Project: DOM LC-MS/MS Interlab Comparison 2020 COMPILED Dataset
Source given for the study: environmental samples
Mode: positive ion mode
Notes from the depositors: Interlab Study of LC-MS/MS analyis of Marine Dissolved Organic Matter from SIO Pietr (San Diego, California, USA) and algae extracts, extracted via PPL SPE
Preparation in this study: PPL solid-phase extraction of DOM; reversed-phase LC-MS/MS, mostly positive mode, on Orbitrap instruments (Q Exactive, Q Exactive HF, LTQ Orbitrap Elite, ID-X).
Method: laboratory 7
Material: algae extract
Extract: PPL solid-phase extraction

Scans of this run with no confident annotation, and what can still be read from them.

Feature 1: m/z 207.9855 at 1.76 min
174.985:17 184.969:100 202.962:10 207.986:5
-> Reads as inorganic or metal-containing ion. Confidence 0.80.

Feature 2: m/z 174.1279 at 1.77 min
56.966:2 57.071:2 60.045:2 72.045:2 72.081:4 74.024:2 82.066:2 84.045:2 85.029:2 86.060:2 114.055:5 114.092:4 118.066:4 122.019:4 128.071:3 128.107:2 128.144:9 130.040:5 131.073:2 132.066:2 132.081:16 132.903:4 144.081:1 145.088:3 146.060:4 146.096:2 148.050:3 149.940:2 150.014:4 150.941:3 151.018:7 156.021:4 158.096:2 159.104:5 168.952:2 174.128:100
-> Ion C12H16N+, likely [M+H]+ of C12H15N; structure open.

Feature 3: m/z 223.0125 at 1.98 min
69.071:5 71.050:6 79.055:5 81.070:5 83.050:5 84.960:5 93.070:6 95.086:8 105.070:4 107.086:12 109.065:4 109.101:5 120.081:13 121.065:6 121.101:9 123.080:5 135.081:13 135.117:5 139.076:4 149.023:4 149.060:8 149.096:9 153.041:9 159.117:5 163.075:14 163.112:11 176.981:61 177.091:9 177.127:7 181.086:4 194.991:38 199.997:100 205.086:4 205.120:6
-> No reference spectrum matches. No formula scored well. Fragments with one fitting formula: 71.050 C4H7O+.

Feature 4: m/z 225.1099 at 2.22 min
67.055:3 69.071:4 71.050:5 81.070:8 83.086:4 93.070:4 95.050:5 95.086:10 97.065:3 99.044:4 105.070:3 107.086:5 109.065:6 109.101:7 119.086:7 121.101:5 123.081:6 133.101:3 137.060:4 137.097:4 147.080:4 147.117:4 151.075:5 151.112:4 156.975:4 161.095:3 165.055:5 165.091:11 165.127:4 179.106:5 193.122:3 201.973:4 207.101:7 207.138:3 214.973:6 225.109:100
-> Ion formula probably C10H18NaO4+. Confidence 0.56.
Peak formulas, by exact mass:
- 67.055 C5H7+
- 69.071 C5H9+
- 71.050 C4H7O+
- 81.070 C6H9+
- 83.086 C6H11+
- 93.070 C7H9+
- 95.050 C6H7O+
- 95.086 C7H11+
- 97.065 C6H9O+
- 99.044 C5H7O2+
- 105.070 C8H9+
- 107.086 C8H11+
- 109.065 C7H9O+
- 109.101 C8H13+
- 119.086 C9H11+
- 121.101 C9H13+
- 123.081 C8H11O+
- 133.101 C10H13+ (loss of H5NaO4)
- 137.060 C8H9O2+ (loss of C2H9NaO2)
- 137.097 C9H13O+ (loss of CH5NaO3)
- 147.080 C10H11O+ (loss of H7NaO3)
- 151.075 C9H11O2+ (loss of CH7NaO2)
- 151.112 C10H15O+ (loss of H3NaO3)
- 165.091 C10H13O2+ (loss of H5NaO2)
- 207.101 C10H16NaO3+ (loss of H2O)
- 225.109 precursor

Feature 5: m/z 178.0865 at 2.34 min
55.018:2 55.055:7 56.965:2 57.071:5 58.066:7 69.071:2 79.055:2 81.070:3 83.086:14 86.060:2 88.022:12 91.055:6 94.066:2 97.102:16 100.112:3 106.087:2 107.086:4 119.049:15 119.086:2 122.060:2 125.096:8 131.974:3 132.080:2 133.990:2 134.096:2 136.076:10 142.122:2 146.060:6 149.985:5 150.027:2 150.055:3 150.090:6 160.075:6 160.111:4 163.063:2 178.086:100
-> The ion is C10H12NO2+.

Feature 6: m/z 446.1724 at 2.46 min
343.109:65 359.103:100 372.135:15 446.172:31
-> Ion formula probably C20H29N3NaO5S+. This ion alone may not settle the call.

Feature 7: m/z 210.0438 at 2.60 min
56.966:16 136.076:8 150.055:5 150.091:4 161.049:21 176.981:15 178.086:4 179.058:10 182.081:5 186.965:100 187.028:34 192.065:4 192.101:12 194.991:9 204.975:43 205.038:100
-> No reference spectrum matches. No formula scored well. Fragments with one fitting formula: 150.055 C8H8NO2+.

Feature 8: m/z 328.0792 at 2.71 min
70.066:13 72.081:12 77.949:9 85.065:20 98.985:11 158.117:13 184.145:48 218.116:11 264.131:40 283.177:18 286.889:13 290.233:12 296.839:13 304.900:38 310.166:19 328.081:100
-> Ion formula probably C15H15NNaO6+. This ion alone may not settle the call.

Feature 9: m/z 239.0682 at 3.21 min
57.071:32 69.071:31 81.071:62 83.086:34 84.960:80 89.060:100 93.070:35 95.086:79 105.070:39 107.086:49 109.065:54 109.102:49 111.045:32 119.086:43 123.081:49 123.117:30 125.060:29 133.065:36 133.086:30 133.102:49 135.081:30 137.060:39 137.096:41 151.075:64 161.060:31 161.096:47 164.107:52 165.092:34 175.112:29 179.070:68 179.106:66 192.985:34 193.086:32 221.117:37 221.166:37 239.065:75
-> Ion formula probably C10H16KO4+. This ion alone may not settle the call. Confidence 0.66.
Peak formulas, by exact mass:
- 57.071 C4H9+
- 69.071 C5H9+
- 81.071 C6H9+
- 83.086 C6H11+
- 89.060 C4H9O2+
- 93.070 C7H9+
- 95.086 C7H11+
- 105.070 C8H9+
- 107.086 C8H11+
- 109.065 C7H9O+
- 109.102 C8H13+
- 111.045 C6H7O2+
- 119.086 C9H11+
- 123.081 C8H11O+
- 125.060 C7H9O2+
- 133.065 C9H9O+
- 133.086 C6H13O3+
- 135.081 C9H11O+
- 137.060 C8H9O2+
- 137.096 C9H13O+
- 151.075 C9H11O2+ (loss of CH5KO2)
- 165.092 C10H13O2+ (loss of H3KO2)

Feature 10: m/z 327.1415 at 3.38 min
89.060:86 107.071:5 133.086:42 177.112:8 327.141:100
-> Ion formula probably C12H19N6O5+. This ion alone may not settle the call. Confidence 0.80.
Peak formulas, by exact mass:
- 89.060 C4H9O2+
- 107.071 C4H11O3+
- 133.086 C6H13O3+
- 177.112 C8H17O4+
- 327.141 precursor

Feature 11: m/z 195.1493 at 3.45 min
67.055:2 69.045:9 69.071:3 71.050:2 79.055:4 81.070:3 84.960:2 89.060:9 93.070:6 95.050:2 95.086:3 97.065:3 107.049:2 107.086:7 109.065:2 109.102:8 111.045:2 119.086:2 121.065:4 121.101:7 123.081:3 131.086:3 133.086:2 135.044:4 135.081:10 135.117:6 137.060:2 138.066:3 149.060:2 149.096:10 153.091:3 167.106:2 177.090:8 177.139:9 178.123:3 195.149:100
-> Ion formula probably C11H19N2O+. Confidence 0.81.
Peak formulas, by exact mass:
- 67.055 C5H7+
- 69.045 C3H5N2+
- 69.071 C5H9+
- 79.055 C6H7+
- 81.070 C6H9+
- 93.070 C7H9+
- 95.050 C6H7O+
- 95.086 C7H11+
- 97.065 C6H9O+ (loss of C5H10N2)
- 107.049 C7H7O+ (loss of C4H12N2)
- 107.086 C8H11+ (loss of C3H8N2O)
- 109.065 C7H9O+ (loss of C4H10N2)
- 109.102 C8H13+ (loss of C3H6N2O)
- 119.086 C9H11+ (loss of C2H8N2O)
- 121.065 C8H9O+ (loss of C3H10N2)
- 121.101 C9H13+ (loss of C2H6N2O)
- 123.081 C8H11O+ (loss of C3H8N2)
- 131.086 C10H11+ (loss of CH8N2O)
- 135.081 C9H11O+ (loss of C2H8N2)
- 135.117 C10H15+ (loss of CH4N2O)
- 149.096 C10H13O+ (loss of CH6N2)
- 177.139 C11H17N2+ (loss of H2O)
- 178.123 C11H16NO+ (loss of NH3)
- 195.149 precursor

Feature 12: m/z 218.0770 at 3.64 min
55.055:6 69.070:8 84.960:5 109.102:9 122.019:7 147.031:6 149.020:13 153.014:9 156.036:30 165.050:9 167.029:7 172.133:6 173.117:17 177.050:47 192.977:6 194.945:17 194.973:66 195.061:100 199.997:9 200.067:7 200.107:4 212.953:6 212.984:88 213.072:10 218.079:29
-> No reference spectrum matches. No formula scored well.

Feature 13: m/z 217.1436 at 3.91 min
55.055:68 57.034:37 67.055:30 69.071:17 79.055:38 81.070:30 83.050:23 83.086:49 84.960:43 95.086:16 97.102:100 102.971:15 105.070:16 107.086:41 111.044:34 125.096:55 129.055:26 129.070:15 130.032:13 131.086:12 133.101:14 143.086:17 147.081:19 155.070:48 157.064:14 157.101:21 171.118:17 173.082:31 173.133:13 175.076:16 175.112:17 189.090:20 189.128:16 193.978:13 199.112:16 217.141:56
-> Tentatively the lipid MG 8:0;O (C11H22O5, [M+H-H2O]+). Confidence 0.88.
Peak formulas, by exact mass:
- 55.055 C4H7+
- 57.034 C3H5O+
- 67.055 C5H7+
- 69.071 C5H9+
- 79.055 C6H7+
- 81.070 C6H9+
- 83.050 C5H7O+
- 83.086 C6H11+
- 95.086 C7H11+
- 97.102 C7H13+
- 105.070 C8H9+
- 107.086 C8H11+
- 111.044 C6H7O2+
- 125.096 C8H13O+ (loss of C3H8O3)
- 129.055 C6H9O3+ (loss of C5H12O)
- 129.070 C10H9+ (loss of CH12O4)
- 131.086 C10H11+ (loss of CH10O4)
- 133.101 C10H13+ (loss of CH8O4)
- 147.081 C10H11O+ (loss of CH10O3)
- 155.070 C8H11O3+ (loss of C3H10O)
- 173.082 C8H13O4+ (loss of C3H8)

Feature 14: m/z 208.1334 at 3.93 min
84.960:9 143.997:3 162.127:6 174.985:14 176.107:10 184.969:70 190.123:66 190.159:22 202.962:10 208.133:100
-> The ion is C12H18NO2+. This scan alone may not settle the call.

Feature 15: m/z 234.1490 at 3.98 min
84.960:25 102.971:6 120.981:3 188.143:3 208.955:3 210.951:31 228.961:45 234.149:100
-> Reads as inorganic or metal-containing ion. Confidence 0.80.
